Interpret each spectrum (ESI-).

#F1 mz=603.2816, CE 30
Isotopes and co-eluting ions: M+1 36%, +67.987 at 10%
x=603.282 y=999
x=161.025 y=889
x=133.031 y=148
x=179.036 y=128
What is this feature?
Ion formula probably C32H43O11-. Estimated probability 0.68. Retention time: 5.2 min.
Peaks:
m/z 161.025 C9H5O3-
m/z 603.282 C32H43O11- precursor

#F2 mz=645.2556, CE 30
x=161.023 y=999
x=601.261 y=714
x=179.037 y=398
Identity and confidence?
Ion formula probably C33H41O13-. A better scan would help confirm this. Some main peaks are unassigned, so the spectrum may be mixed. Retention time: 5.0 min.

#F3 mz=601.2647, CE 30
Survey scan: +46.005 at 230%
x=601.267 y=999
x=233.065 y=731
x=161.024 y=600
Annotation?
Ion formula probably C32H41O11-. Another ion of the same compound would help confirm this. Estimated probability 0.66. Retention time: 5.1 min.
Peaks:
m/z 161.024 C9H5O3-
m/z 233.065 C9H13O7-
m/z 601.267 C32H41O11- precursor

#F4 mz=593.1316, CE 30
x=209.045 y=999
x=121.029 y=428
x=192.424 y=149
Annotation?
C30H25O13-; most likely C30H26O13 as [M-H]-. No structure assigned. Estimated probability 0.91. Retention time: 5.2 min.
Candidates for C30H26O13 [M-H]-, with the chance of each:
0.29 O=C(O)c1ccc(C(=O)OCCOC(=O)c2ccc(C(=O)OCCOC(=O)c3ccc(C(=O)OCCO)cc3)cc2)cc1
0.71 none of these
Peaks:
m/z 121.029 C7H5O2-
m/z 209.045 C10H9O5-

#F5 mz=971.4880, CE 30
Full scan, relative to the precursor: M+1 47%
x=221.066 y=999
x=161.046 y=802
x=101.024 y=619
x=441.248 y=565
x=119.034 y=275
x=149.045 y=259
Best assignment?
Ion formula probably C48H75O20-. A better scan would help confirm this. Estimated probability 0.73. Retention time: 5.0 min.
Candidates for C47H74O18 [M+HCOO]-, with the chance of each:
0.26 Purpurea glycoside A, CC1OC(OC2C(C)OC(OC3CCC4(C)C(CCC5C4CCC4(C)C(C6=CC(=O)OC6)CCC54O)C3)CC2OC2CC(OC3OC(CO)C(O)C(O)C3O)C(O)C(C)O2)CC(O)C1O
0.74 none of these
Peaks:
m/z 101.024 C4H5O3-
m/z 119.034 C4H7O4-
m/z 149.045 C5H9O5-
m/z 161.046 C6H9O5-
m/z 221.066 C8H13O7-
m/z 441.248 C23H37O8-

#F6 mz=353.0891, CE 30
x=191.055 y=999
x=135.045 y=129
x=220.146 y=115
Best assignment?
Chlorogenic Acid, O=C(C=Cc1ccc(O)c(O)c1)OC1CC(O)(C(=O)O)CC(O)C1O or a close isomer (C16H18O9, [M-H]-). Estimated probability 0.90. Retention time: 4.9 min.
Candidates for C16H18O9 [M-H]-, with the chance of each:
0.32 Chlorogenic Acid, O=C(C=Cc1ccc(O)c(O)c1)OC1CC(O)(C(=O)O)CC(O)C1O
0.07 Cryptochlorogenic acid, O=C(C=Cc1ccc(O)c(O)c1)OC1C(O)CC(O)(C(=O)O)CC1O
0.07 1-Caffeoylquinic acid, O=C(C=Cc1ccc(O)c(O)c1)OC1(C(=O)O)CC(O)C(O)C(O)C1
0.54 none of these
Peaks:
m/z 135.045 C8H7O2-
m/z 191.055 C7H11O6- (loss of C9H6O3)

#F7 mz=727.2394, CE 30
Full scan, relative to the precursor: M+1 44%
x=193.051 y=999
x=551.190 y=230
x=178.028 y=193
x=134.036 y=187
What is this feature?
C40H39O13-; most likely C40H40O13 as [M-H]-. No structure assigned. A better scan would help confirm this. Estimated probability 0.72. Retention time: 5.0 min.
Peaks:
m/z 193.051 C10H9O4-
m/z 551.190 C30H31O10- (loss of C10H8O3)

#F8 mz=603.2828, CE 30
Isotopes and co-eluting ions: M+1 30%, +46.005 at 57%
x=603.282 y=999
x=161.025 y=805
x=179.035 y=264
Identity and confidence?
Ion formula probably C32H43O11-. Estimated probability 0.68. Retention time: 5.0 min.
Peaks:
m/z 161.025 C9H5O3-
m/z 179.035 C9H7O4-
m/z 603.282 C32H43O11- precursor

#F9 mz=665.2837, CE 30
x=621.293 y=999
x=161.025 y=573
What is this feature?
Composition C33H45O14-; not identified further. Class: Prenol lipids. Estimated probability 0.99. Retention time: 5.2 min.
Peaks:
m/z 621.293 C32H45O12- (loss of CO2)

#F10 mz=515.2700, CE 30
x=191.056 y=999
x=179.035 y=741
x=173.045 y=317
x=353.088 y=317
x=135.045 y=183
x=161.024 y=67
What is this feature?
Candidate ion formulas, none certain: C26H43O8S- (76% of fragment height). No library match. The spectrum may be mixed. Retention time: 4.9 min.

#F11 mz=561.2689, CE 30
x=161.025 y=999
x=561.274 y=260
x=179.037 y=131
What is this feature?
C30H41O10-; most likely C30H42O10 as [M-H]-. No structure assigned. Estimated probability 0.92. Retention time: 5.1 min.
Peaks:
m/z 161.025 C9H5O3-
m/z 561.274 C30H41O10- precursor

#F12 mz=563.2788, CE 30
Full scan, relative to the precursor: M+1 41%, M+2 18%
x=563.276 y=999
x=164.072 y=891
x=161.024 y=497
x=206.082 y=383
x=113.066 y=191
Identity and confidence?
Ion formula probably C30H41O10-. What was isolated is the M+2 isotope of that ion. Retention time: 5.1 min.

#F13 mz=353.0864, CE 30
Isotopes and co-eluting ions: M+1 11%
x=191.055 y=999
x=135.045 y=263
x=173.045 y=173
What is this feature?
Composition C16H17O9-; not identified further. A better scan would help confirm this. Retention time: 5.1 min.

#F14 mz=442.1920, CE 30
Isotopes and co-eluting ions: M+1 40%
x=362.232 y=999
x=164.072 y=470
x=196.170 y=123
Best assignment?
C21H32NO7S-; most likely C21H33NO7S as [M-H]-. No structure assigned. Estimated probability 0.84. Retention time: 4.9 min.
Candidates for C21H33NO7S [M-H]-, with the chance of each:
0.21 O=C(CCCCCCCCCCCOS(=O)(=O)O)NC(Cc1ccccc1)C(=O)O (in silico)
0.79 none of these
Peaks:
m/z 164.072 C9H10NO2-
m/z 196.170 C12H22NO-
m/z 362.232 C21H32NO4- (loss of SO3)

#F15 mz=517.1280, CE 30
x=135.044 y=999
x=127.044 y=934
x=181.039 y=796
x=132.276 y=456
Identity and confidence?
Ion formula probably C25H23O12-. What was isolated is the M+2 isotope of that ion. Retention time: 5.0 min.

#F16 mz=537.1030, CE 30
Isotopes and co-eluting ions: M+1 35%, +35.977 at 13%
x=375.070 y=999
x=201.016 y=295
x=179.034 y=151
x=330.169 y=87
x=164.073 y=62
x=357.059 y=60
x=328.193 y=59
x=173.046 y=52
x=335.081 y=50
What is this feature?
Likely 3,4-di-O-caffeoylquinic acid, O=C(C=Cc1ccc(O)c(O)c1)OC1CC(O)(C(=O)O)CC(O)C1OC(=O)C=Cc1ccc(O)c(O)c1 (C25H24O12, [M+Na-2H]-). Another ion of the same compound would help confirm this. Estimated probability 0.73. Retention time: 4.9 min.
Peaks:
m/z 173.046 C7H9O5-
m/z 179.034 C9H7O4- caffeate
m/z 201.016 C9H6NaO4-
m/z 357.059 C16H14NaO8- (loss of C9H8O4)

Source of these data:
Species: Ipomoea batatas
Mass spectrometer: Shimadzu LCMS-9030
Preparation in this study: Leaves ground in liquid nitrogen, extracted with 80% ice-cold methanol, sonicated, centrifuged, filtered (0.22 µm). Reversed-phase C18 UHPLC, Shimadzu LCMS-9030 qTOF, negative mode.
Method: reversed-phase C18, negative mode, Shimadzu LCMS-9030 qTOF
Material: leaves
Strain: Jane
Extract: 80% methanol
Sample: number: 1
Dataset: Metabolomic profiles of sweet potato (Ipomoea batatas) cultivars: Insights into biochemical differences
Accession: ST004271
